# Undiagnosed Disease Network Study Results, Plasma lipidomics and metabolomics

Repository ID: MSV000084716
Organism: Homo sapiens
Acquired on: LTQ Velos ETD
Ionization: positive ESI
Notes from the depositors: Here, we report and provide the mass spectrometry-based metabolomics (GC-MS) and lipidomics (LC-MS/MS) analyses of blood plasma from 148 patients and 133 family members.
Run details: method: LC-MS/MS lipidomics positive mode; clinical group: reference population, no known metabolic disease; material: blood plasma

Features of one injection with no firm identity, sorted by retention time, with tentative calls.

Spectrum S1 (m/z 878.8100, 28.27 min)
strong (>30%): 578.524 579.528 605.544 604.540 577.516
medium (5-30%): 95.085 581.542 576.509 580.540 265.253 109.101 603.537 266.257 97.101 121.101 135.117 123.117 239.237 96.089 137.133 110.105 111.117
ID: Tentative composition C55H106NO6+. What was isolated is the M+2 isotope of that ion.

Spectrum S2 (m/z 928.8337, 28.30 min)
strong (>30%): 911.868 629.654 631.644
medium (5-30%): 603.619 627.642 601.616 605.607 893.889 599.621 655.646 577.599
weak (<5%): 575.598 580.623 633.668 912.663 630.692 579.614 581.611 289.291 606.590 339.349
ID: Tentative composition C59H110NO6+.

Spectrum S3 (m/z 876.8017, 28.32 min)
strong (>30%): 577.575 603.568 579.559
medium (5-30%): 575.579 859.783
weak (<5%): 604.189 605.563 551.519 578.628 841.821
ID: Ion formula C55H106NO6+; adduct and structure open. A better scan would help confirm this.

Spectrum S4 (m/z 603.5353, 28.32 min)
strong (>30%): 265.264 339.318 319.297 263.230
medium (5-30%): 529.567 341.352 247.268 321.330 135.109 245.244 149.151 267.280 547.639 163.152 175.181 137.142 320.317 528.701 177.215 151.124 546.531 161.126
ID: Tentative composition C39H71O4+.

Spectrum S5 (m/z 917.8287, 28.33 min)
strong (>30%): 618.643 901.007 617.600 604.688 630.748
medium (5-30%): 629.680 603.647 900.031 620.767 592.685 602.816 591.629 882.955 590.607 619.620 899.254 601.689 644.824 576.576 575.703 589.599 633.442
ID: Tentative composition C57H109N2O6+. This ion alone may not settle the call. (p = 0.61).
Peak assignments: 603.647 C42H83O+; 617.600 C40H77N2O2+

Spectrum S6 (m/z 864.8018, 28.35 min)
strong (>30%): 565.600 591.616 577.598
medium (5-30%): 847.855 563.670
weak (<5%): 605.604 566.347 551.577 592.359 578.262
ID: Ion formula C54H106NO6+; adduct and structure open. A better scan would help confirm this.

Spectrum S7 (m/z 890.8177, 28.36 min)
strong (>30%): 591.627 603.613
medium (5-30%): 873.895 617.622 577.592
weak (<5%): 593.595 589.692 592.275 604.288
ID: Ion formula C56H108NO6+; adduct and structure open. A better scan would help confirm this.

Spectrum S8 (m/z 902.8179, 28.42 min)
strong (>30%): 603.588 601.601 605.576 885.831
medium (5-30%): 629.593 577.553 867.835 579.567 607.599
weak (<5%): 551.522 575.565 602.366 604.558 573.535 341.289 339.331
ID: Ion formula C57H108NO6+; adduct and structure open. A better scan would help confirm this.

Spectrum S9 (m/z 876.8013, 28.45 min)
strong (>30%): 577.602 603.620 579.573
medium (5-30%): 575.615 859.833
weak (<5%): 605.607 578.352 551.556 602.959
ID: Tentative composition C55H106NO6+. A better scan would help confirm this.

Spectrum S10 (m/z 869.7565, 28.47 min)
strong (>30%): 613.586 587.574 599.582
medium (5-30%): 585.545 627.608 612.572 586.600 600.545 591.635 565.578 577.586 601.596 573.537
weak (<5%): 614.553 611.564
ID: Ion formula C54H102NaO6+; adduct and structure open. A better scan would help confirm this.

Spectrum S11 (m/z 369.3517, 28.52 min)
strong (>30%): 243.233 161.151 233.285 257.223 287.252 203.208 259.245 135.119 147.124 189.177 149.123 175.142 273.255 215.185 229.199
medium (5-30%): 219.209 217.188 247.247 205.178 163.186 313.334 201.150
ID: Ion formula C27H45+; adduct and structure open. A better scan would help confirm this. Some main peaks are unassigned, so the spectrum may be mixed.

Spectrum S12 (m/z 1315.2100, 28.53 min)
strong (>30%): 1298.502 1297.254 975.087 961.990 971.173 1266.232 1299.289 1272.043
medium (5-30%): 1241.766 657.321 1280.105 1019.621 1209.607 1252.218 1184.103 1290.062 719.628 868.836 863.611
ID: Ion formula C90H156NO4+; adduct and structure open. This ion alone may not settle the call.

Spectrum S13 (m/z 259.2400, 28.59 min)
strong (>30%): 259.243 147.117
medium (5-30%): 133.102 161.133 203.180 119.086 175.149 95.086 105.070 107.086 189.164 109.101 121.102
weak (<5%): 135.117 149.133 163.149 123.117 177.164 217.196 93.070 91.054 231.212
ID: Fragments with one fitting formula: 123.117 C9H15+, 109.101 C8H13+, 95.086 C7H11+, 91.054 C7H7+. No formula scored well. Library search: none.

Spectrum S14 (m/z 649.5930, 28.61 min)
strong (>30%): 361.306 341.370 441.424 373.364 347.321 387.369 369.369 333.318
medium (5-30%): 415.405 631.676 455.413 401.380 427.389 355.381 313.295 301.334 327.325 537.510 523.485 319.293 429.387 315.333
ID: Tentative composition C45H77O2+. A better scan would help confirm this. Some main peaks are unassigned, so the spectrum may be mixed.

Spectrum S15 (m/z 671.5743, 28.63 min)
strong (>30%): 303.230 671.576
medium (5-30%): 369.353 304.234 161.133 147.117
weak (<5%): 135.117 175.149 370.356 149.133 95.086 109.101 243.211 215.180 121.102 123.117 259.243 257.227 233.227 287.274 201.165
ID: A weak lead: CE 18:2, C45H76O2, [M+Na]+. (p = 0.58).
Peak assignments: 147.117 C11H15+; 161.133 C12H17+; 303.230 C18H32NaO2+; 369.353 C27H45+; 671.576 C45H76NaO2+ precursor

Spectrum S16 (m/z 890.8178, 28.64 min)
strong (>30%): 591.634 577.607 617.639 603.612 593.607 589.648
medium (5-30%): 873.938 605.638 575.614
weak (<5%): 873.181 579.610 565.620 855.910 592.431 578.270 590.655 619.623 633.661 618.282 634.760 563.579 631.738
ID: Tentative composition C56H108NO6+. A better scan would help confirm this.

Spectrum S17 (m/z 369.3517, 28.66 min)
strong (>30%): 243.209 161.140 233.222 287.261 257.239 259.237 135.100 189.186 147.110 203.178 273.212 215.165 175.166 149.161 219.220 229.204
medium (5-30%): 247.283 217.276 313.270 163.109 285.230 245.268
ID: Tentative composition C27H45+. A better scan would help confirm this. Some main peaks are unassigned, so the spectrum may be mixed.

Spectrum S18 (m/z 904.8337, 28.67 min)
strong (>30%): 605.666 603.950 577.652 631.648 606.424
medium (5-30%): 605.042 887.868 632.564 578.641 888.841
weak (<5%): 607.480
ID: Tentative composition C57H110NO6+.

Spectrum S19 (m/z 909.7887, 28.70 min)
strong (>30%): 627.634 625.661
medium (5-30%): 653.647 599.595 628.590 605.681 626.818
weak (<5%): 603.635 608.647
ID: Ion formula C57H106NaO6+; adduct and structure open. A better scan would help confirm this.

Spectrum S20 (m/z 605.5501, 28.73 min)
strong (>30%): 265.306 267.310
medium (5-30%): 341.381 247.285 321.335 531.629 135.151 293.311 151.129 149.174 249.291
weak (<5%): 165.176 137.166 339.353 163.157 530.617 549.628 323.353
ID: Ion formula C39H73O4+; adduct and structure open. A better scan would help confirm this.

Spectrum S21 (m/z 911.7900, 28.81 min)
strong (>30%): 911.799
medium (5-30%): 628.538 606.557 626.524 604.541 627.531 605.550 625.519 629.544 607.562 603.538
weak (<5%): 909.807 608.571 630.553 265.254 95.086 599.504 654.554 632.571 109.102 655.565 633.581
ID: Fragments with one fitting formula: 109.102 C8H13+, 95.086 C7H11+. No formula scored well. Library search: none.

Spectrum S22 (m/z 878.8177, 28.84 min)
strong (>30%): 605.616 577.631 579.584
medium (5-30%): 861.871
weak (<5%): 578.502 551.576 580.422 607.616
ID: Tentative composition C55H108NO6+. A better scan would help confirm this.
